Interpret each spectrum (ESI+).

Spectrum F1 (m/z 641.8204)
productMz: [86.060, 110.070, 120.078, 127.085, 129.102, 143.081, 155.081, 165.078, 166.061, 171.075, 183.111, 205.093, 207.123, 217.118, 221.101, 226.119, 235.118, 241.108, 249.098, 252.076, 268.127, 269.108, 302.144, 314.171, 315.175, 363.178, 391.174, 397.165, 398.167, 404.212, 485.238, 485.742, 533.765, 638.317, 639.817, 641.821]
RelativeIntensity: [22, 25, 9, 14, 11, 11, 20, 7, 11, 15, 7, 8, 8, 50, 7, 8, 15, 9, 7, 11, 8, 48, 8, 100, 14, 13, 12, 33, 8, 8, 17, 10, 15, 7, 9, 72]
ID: Fragments with one fitting formula: 143.081 C6H11N2O2+, 86.060 C4H8NO+. No confident formula. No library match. RT 136 s.

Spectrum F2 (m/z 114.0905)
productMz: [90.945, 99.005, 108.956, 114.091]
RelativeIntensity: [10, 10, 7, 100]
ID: Tentative composition C6H12NO+. RT 706 s.

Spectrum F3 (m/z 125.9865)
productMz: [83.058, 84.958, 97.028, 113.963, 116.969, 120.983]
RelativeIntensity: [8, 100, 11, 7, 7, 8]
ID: Likely calcium adduct ion: CaC3H4NO2+. A better scan would help confirm this. Confidence 0.79. RT 739 s.

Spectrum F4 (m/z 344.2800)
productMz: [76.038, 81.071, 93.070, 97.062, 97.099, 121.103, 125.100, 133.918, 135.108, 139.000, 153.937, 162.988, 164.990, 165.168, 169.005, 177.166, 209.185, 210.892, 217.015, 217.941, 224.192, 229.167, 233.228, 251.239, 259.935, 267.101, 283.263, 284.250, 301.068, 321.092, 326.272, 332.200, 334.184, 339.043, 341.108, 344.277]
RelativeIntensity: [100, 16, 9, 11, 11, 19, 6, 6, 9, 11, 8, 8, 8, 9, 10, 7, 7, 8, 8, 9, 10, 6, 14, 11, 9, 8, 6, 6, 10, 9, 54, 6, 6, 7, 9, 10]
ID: Composition C19H38NO4+; not identified further. RT 312 s.

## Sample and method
Study organism: Homo sapiens
Mass spectrometer: maXis
Extract: SPE, 100% methanol elution
Setting: anaerobic
Material: culture supernatant
Medium: reinforced clostridial medium
Method: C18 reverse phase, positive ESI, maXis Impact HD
Strain: Bacteroides fragilis CL07T00C01
Project: HMP cultures full set
